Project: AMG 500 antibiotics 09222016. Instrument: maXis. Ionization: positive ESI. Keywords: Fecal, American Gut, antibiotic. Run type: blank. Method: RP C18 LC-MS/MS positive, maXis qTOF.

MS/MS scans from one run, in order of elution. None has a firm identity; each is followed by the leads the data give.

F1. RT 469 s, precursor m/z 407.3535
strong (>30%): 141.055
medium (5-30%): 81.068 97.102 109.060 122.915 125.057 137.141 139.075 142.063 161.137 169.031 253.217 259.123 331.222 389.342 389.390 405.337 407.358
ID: Ion formula probably C26H47O3+.

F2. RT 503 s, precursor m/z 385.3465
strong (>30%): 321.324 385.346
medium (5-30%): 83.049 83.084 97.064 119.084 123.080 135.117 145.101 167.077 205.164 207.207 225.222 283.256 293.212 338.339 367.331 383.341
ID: Ion formula probably C27H45O+. Some main peaks are unassigned, so the spectrum may be mixed.

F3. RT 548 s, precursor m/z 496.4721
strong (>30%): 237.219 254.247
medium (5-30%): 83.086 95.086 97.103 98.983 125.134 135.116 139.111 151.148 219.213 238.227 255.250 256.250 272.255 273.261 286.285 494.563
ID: Ion formula probably C31H62NO3+. A better scan would help confirm this. Some main peaks are unassigned, so the spectrum may be mixed.

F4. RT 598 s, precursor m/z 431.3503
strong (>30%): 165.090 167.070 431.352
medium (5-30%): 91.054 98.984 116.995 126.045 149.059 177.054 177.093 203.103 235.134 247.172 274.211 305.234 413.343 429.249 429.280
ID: Tentative formulas, best first: C23H47N2O5+ 0.10. Low-mass fragments fit 91.054 C7H7+.
